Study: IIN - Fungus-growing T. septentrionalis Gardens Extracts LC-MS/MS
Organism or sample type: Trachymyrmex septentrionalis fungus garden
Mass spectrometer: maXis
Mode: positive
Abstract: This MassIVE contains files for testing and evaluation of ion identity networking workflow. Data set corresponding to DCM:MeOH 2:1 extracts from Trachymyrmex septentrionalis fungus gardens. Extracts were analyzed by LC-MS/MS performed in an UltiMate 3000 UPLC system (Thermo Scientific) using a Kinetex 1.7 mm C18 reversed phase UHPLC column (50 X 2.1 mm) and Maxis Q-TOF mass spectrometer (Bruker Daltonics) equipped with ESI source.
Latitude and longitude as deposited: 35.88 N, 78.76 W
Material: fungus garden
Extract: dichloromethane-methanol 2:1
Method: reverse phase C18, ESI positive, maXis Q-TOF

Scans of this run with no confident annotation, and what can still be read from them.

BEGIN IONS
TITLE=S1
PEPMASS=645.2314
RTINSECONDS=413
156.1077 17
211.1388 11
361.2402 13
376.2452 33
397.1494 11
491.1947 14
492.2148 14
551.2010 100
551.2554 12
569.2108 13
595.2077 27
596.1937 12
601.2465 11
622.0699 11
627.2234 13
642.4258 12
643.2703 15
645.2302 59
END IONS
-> Precursor loses H2O to 627.2234. Formula: undetermined. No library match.

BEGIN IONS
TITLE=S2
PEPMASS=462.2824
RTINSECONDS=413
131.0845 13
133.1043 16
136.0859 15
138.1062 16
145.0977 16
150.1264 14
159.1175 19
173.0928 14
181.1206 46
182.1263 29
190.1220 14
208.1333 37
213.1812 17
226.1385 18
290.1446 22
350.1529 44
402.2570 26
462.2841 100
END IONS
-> Fragments with one fitting formula: 159.1175 C12H15+. Formula: undetermined. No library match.

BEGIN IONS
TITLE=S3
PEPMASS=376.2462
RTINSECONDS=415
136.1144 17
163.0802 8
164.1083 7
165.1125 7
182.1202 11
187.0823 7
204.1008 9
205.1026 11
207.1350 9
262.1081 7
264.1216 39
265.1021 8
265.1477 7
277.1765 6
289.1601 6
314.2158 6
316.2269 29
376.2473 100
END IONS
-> Tentative composition C20H35NNaO4+. A better scan would help confirm this.
Assigned peaks: 164.1083 C10H14NO+; 165.1125 C7H17O4+; 207.1350 C11H20NaO2+; 264.1216 C12H19NNaO4+; 277.1765 C15H26NaO3+ loss of C5H9NO; 376.2473 precursor

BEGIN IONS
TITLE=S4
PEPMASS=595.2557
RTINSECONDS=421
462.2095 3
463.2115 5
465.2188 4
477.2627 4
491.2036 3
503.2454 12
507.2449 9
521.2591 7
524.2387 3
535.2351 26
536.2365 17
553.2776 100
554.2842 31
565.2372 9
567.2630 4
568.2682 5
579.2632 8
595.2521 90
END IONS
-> C34H35N4O6+; most likely C34H34N4O6 as [M+H]+. No structure assigned. Some main peaks are unassigned, so the spectrum may be mixed.

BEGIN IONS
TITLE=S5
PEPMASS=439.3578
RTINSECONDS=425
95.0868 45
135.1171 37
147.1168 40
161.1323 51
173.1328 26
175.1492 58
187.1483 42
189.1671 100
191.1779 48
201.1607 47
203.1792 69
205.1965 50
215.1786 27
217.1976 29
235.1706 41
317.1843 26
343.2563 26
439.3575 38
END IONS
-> Ion formula C30H47O2+; adduct and structure open.
Assigned peaks: 95.0868 C7H11+; 135.1171 C10H15+; 147.1168 C11H15+; 161.1323 C12H17+; 173.1328 C13H17+; 175.1492 C13H19+; 187.1483 C14H19+; 191.1779 C14H23+; 203.1792 C15H23+; 205.1965 C15H25+; 215.1786 C16H23+; 235.1706 C15H23O2+; 439.3575 precursor

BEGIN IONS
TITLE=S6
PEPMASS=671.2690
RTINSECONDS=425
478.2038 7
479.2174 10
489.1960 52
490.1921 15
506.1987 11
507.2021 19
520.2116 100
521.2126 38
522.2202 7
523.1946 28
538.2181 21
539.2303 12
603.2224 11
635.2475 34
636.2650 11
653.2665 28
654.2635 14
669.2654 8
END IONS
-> Tentative composition C36H39N4O9+.
Assigned peaks: 490.1921 C34H24N3O+; 539.2303 C31H31N4O5+; 603.2224 C35H31N4O6+ loss of CH8O3; 635.2475 C36H35N4O7+ loss of 2 H2O

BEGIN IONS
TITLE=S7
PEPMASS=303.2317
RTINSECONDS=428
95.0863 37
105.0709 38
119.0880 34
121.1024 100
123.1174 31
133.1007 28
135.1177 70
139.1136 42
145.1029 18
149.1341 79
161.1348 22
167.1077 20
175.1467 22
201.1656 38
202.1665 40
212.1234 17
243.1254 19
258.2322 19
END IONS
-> Ion formula C20H31O2+; adduct and structure open. Some main peaks are unassigned, so the spectrum may be mixed.

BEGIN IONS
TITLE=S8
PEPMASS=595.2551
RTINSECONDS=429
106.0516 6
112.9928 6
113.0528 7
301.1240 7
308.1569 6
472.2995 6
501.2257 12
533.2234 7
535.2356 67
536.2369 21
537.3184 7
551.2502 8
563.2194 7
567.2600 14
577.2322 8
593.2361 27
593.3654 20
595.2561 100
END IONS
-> Tentative composition C34H35N4O6+. A better scan would help confirm this.

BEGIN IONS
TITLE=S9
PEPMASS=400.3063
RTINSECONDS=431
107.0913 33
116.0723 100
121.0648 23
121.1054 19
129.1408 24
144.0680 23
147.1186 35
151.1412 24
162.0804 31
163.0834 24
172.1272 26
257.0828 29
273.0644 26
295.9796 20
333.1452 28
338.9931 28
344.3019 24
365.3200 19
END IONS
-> Tentative composition C22H42NO5+. Some main peaks are unassigned, so the spectrum may be mixed.

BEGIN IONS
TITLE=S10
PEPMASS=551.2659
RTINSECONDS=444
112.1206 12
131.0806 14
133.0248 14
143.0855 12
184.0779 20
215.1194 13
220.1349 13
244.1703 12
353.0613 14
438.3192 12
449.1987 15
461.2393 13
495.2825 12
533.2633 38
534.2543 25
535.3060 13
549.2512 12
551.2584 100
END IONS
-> Fragments with one fitting formula: 143.0855 C11H11+, 131.0806 C5H11N2O2+. Formula: undetermined. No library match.

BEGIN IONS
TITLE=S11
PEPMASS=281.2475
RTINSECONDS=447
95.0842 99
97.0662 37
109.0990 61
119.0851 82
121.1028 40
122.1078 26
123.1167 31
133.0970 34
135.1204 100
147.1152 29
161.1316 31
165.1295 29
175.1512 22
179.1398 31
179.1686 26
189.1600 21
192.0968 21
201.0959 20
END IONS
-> Ion formula C18H33O2+; adduct and structure open. A better scan would help confirm this. Some main peaks are unassigned, so the spectrum may be mixed.

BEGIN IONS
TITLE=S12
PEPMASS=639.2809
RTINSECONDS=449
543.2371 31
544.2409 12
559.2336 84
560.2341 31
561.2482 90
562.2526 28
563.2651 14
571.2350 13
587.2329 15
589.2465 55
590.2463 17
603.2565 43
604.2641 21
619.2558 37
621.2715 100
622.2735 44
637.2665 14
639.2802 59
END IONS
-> Precursor loses H2O to 621.2715, 2 H2O to 603.2565. Candidate ion formulas, none certain: C36H39N4O7+ (score 0.19, explains 93%). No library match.

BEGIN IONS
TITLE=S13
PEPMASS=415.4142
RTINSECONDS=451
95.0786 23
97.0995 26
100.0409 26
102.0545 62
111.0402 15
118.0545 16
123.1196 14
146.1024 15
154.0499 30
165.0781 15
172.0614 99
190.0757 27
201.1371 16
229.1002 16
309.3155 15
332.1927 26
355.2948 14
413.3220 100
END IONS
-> Fragments with one fitting formula: 102.0545 C4H8NO2+. Formula: undetermined. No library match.

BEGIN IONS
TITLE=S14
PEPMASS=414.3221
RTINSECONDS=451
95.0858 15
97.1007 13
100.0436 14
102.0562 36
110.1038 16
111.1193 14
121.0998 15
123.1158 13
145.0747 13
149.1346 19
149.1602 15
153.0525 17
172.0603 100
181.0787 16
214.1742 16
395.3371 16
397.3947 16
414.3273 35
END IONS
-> Tentative composition C23H44NO5+.

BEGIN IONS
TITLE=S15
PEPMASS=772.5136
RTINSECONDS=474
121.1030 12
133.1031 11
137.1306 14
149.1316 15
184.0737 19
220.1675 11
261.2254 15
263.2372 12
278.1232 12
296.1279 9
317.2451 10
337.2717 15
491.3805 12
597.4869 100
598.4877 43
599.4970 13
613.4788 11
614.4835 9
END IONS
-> A weak lead: PS 35:3, C41H74NO10P, [M+H]+. A better scan would help confirm this.
Assigned peaks: 149.1316 C11H17+; 184.0737 C5H15NO4P+; 263.2372 C18H31O+; 278.1232 C11H20NO7+; 317.2451 C21H33O2+; 337.2717 C21H37O3+

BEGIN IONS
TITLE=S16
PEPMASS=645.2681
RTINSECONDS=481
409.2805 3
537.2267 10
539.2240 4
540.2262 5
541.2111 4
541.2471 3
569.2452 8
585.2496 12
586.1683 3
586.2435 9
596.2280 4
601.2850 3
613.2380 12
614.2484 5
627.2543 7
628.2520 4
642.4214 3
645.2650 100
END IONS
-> Precursor loses H2O to 627.2543, C2H4O2 to 585.2496. Candidate ion formulas, none certain: C34H41F3N2O5P+ (score 0.87, explains 88%). If right, neutral C34H40F3N2O5P, [M+H]+. Under C34H41F3N2O5P+: fragments: 627.2543 C34H39F3N2O4P+, 613.2380 C33H37F3N2O4P+, 585.2496 C32H37F3N2O3P+, 569.2452 C33H37F3O3P+. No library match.

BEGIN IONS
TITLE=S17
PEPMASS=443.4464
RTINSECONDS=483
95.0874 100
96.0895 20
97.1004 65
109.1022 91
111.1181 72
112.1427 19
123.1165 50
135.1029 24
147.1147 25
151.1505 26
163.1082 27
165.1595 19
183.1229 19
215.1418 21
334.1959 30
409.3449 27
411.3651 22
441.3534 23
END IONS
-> Fragments with one fitting formula: 123.1165 C9H15+, 111.1181 C8H15+, 109.1022 C8H13+, 97.1004 C7H13+. Formula: undetermined. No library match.

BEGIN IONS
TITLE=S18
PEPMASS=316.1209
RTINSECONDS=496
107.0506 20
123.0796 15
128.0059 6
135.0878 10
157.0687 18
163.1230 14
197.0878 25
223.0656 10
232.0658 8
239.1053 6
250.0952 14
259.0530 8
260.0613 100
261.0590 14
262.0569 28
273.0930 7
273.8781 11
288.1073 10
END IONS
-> Ion formula C17H19ClN3O+; adduct and structure open. Some main peaks are unassigned, so the spectrum may be mixed.

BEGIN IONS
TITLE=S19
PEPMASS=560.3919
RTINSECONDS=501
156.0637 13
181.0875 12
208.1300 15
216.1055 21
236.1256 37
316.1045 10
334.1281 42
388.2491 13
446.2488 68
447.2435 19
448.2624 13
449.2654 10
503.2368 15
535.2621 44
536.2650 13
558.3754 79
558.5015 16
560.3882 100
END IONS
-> Tentative composition C31H55NNaO6+. A better scan would help confirm this.

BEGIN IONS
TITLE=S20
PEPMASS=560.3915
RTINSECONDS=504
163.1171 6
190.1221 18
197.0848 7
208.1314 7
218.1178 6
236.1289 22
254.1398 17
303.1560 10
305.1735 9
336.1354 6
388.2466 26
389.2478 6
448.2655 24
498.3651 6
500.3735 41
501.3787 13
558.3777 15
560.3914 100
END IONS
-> C31H55NNaO6+; most likely C31H55NO6 as [M+Na]+. No structure assigned.
Assigned peaks: 190.1221 C12H16NO+; 218.1178 C13H16NO2+; 236.1289 C13H18NO3+; 254.1398 C13H20NO4+; 303.1560 C16H24NaO4+; 388.2466 C21H35NNaO4+; 448.2655 C23H39NNaO6+; 560.3914 precursor

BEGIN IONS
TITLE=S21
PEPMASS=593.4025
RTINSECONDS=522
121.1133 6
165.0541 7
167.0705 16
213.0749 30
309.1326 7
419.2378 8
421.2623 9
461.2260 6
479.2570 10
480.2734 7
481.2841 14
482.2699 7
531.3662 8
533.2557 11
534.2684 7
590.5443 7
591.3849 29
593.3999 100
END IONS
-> Ion formula C32H58NaO8+; adduct and structure open. A better scan would help confirm this.

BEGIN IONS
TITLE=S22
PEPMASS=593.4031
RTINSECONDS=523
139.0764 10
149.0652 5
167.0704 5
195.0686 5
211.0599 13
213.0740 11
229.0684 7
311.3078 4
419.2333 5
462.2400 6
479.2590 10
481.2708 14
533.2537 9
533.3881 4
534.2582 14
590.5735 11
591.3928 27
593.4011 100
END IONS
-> Ion formula C32H58NaO8+; adduct and structure open. A better scan would help confirm this.

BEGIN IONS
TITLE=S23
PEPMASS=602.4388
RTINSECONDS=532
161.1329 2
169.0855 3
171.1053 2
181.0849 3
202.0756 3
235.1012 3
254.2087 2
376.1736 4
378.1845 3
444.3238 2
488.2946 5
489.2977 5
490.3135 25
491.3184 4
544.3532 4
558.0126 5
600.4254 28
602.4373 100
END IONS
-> Tentative composition C34H61NNaO6+.

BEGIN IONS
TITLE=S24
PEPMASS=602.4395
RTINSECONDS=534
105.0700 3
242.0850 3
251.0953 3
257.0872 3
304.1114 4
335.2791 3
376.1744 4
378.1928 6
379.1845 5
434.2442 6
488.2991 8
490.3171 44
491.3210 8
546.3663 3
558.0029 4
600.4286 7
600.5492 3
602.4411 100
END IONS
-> Tentative composition C34H61NNaO6+. A better scan would help confirm this.
Assigned peaks: 105.0700 C8H9+; 335.2791 C18H39O5+; 376.1744 C18H27NNaO6+; 488.2991 C26H43NNaO6+; 490.3171 C26H45NNaO6+; 602.4411 precursor

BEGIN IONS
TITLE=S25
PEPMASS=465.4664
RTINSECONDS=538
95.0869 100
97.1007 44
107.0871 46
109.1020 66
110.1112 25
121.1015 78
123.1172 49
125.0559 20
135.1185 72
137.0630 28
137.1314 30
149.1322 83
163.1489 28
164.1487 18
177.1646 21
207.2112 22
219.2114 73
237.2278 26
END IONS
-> Fragments with one fitting formula: 163.1489 C12H19+, 149.1322 C11H17+, 123.1172 C9H15+, 121.1015 C9H13+, 109.1020 C8H13+, 97.1007 C7H13+. Formula: undetermined. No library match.
